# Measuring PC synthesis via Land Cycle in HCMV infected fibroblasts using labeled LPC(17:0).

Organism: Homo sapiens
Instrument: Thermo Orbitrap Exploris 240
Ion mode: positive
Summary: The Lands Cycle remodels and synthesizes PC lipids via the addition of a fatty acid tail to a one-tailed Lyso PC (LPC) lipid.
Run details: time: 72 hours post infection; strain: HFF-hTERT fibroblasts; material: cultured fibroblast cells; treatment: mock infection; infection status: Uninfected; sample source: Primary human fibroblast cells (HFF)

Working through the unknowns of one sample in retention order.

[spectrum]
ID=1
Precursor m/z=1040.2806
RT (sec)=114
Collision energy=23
	130.0455 <72>
	149.0235 <91> (C8H5O3+)
	193.0493 <507> (C10H9O4+)
	237.0757 <1000> (C12H13O5+)
	281.1028 <83> (C14H17O6+)
	314.3057 <70>
	385.0915 <457> (C20H17O8+)
	429.1182 <899> (C22H21O9+)
	446.2092 <72>
	473.1450 <164> (C24H25O10+)
	577.1329 <350> (C30H25O12+)
	621.1589 <706> (C32H29O13+)
	637.3036 <77>
	665.1846 <103> (C34H33O14+)
	671.0557 <77>
	769.1755 <358> (C40H33O16+)
	772.9335 <72>
	813.2018 <763> (C42H37O17+)
	857.2276 <170> (C44H41O18+)
	958.7589 <86>
	961.2180 <352> (C50H41O20+)
	1005.2424 <947> (C52H45O21+)
	1006.2455 <75>
Result: C52H50NO22+; most likely C52H46O22 as [M+NH4]+. No structure assigned.

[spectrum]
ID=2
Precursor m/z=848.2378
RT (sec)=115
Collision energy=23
	96.9218 <122>
	189.8959 <91>
	193.0499 <507> (C10H9O4+)
	200.0631 <73>
	228.9632 <119>
	237.0756 <1000> (C12H13O5+)
	270.2352 <79>
	385.0920 <338> (C20H17O8+)
	429.1181 <814> (C22H21O9+)
	473.1461 <92>
	577.1356 <242> (C30H25O12+)
	621.1591 <791> (C32H29O13+)
	665.1888 <99>
	769.1760 <406> (C40H33O16+)
	813.2011 <753> (C42H37O17+)
Result: C42H42NO18+; most likely C42H38O18 as [M+NH4]+. No structure assigned.
Possible structures for C42H38O18 [M+NH4]+ (probability): O=C(OCCO)c1ccc(C(=O)OCCOC(=O)c2ccc(C(=O)OCCOC(=O)c3ccc(C(=O)OCCOC(=O)c4ccc(C(=O)OCCO)cc4)cc3)cc2)cc1, p=0.48; something else, p=0.52

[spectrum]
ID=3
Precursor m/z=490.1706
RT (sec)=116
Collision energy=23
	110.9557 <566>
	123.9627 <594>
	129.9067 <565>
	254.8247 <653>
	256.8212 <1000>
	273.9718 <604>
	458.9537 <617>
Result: Ion formula probably C24H28NO10+. Another ion of the same compound would help confirm this.

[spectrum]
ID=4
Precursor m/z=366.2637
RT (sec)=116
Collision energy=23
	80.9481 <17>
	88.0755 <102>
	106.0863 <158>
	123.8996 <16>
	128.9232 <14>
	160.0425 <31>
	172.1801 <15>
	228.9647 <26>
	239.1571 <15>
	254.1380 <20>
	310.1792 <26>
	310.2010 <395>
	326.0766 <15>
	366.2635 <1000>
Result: Precursor loses C4H8 to 310.2010.

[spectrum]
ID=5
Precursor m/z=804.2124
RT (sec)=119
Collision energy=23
	107.9927 <95>
	123.9775 <101>
	143.0031 <109>
	193.0495 <1000> (C10H9O4+)
	202.0892 <203>
	228.9580 <122>
	237.0758 <480> (C12H13O5+)
	242.1984 <105>
	313.0992 <121>
	328.8304 <99>
	385.0912 <640> (C20H17O8+)
	429.1183 <395> (C22H21O9+)
	431.3322 <102>
	559.1820 <106> (C28H31O12+)
	577.1321 <828> (C30H25O12+)
	609.6144 <124>
	621.1610 <429> (C32H29O13+)
	769.1721 <748>
Result: C40H38NO17+; most likely C40H34O17 as [M+NH4]+. No structure assigned.
Possible structures for C40H34O17 [M+NH4]+ (probability): O=C(O)c1ccc(C(=O)OCCOC(=O)c2ccc(C(=O)OCCOC(=O)c3ccc(C(=O)OCCOC(=O)c4ccc(C(=O)OCCO)cc4)cc3)cc2)cc1, p=0.45; something else, p=0.55

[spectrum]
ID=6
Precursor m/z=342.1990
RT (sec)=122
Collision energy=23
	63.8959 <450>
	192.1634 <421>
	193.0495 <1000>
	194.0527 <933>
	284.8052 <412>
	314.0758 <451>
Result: Ion formula probably C18H29O6+. The selected precursor is its M+1 isotope peak.

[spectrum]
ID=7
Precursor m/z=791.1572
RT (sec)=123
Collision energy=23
	82.9448 <109>
	202.0894 <174>
	228.1342 <93>
	232.7812 <114>
	245.8400 <96>
	257.0610 <99>
	259.2252 <99>
	378.3822 <85>
	407.0735 <1000> (C20H16NaO8+)
	692.4902 <108>
Result: [2M+Na]+ of C20H16O8; best candidate, uncertain: O=C1OCCOC(=O)c2ccc(cc2)C(=O)OCCOC(=O)c2ccc1cc2. Another ion of the same compound would help confirm this.

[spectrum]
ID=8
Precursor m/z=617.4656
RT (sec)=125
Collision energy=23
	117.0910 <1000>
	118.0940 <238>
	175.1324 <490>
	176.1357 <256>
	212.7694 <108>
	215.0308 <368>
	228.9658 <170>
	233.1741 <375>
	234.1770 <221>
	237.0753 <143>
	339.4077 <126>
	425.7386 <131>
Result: [M+NH4]+ of C30H62O11; probably PPG (10), CC(O)COC(C)COC(C)COC(C)COC(C)COC(C)COC(C)COC(C)COC(C)COC(C)CO or a near isomer. The selected precursor is its M+1 isotope peak.

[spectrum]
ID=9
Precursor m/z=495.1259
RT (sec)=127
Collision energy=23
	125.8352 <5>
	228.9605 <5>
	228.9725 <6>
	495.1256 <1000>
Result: Ion formula probably C24H24NaO10+. Another ion of the same compound would help confirm this.

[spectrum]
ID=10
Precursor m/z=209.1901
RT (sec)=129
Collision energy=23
	83.0855 <6> (C6H11+)
	85.1012 <6> (C6H13+)
	95.0856 <20> (C7H11+)
	107.0856 <5> (C8H11+)
	109.1011 <7> (C8H13+)
	121.1014 <5> (C9H13+)
	125.0960 <15> (C8H13O+)
	135.0804 <65>
	135.1168 <14> (C10H15+)
	153.0543 <5>
	153.1273 <28> (C10H17O+)
	167.1433 <6> (C11H19O+)
	191.1067 <6>
	191.1794 <8> (C14H23+)
	209.1898 <1000> (C14H25O+ (precursor))
Result: Composition C14H25O+; not identified further.
Possible structures (probability): 2,4,7,9-Tetramethyl-5-decyne-4,7-diol, CC(C)CC(C)(O)C#CC(C)(O)CC(C)C as [M+H-H2O]+, p=0.30; 1,3a,7,7,7a-pentamethyl-3,4,5,6-tetrahydro-1H-inden-2-one, CC1C(=O)CC2(C)CCCC(C)(C)C12C as [M+H]+, p=0.06; 2-hexyl-4,4-dimethylcyclohex-2-en-1-one, CCCCCCC1=CC(C)(C)CCC1=O as [M+H]+, p=0.03; 3-hexyl-5,5-dimethylcyclohex-2-en-1-one, CCCCCCC1=CC(=O)CC(C)(C)C1 as [M+H]+, p=0.03; something else, p=0.58

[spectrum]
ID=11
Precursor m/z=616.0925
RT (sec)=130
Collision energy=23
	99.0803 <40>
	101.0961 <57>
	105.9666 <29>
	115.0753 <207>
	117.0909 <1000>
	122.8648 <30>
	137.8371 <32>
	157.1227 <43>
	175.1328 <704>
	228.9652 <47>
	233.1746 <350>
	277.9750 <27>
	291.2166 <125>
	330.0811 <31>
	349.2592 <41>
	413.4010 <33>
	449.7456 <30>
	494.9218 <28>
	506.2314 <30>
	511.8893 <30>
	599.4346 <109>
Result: Not annotated. The spectrum may be mixed.

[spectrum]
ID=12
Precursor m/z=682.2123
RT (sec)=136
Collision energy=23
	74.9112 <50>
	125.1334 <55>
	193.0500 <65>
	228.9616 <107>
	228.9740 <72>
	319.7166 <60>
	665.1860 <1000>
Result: Precursor loses NH3 to 665.1860. Tentative formulas, best first: C31H36F3N3O9P+ (72% of fragment height).

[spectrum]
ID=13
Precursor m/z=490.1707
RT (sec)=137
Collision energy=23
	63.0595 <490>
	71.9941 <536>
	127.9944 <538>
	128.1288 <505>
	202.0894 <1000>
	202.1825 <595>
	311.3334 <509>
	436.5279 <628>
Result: Ion formula probably C24H28NO10+. Another ion of the same compound would help confirm this.

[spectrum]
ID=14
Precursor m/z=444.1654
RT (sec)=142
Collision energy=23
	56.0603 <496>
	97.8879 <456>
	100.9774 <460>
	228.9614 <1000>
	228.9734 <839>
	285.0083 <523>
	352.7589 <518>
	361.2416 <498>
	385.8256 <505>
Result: Ion formula probably C23H26NO8+. Another ion of the same compound would help confirm this.

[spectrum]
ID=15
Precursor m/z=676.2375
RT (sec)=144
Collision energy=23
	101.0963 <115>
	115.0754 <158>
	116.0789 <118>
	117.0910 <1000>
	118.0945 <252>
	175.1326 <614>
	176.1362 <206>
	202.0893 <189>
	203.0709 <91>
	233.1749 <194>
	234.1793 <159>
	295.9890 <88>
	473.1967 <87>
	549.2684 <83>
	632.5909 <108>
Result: Unassigned.

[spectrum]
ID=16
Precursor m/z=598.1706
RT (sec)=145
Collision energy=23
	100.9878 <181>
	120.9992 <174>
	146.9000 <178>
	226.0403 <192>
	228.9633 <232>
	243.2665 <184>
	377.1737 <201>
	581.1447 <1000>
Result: Precursor loses NH3 to 581.1447.

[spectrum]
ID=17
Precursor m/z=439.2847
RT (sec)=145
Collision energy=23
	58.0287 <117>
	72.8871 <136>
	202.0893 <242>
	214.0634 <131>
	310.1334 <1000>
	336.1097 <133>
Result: No confident match or formula.

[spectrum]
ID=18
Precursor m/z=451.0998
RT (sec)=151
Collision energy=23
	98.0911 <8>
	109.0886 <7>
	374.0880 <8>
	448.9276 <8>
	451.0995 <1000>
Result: Ion formula probably C22H20NaO9+. Another ion of the same compound would help confirm this.

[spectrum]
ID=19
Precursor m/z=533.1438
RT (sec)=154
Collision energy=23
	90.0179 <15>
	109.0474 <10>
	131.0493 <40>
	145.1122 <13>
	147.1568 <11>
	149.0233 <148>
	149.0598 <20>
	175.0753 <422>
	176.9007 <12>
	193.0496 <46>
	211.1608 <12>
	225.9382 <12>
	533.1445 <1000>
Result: Tentative formulas, best first: C29H25O10+ (67% of fragment height). If right, neutral C29H24O10, [M+H]+. Assuming C29H25O10+: fragment formulas: 193.0496 C10H9O4+, 175.0753 C11H11O2+, 149.0598 C9H9O2+, 149.0233 C8H5O3+, 131.0493 C9H7O+.
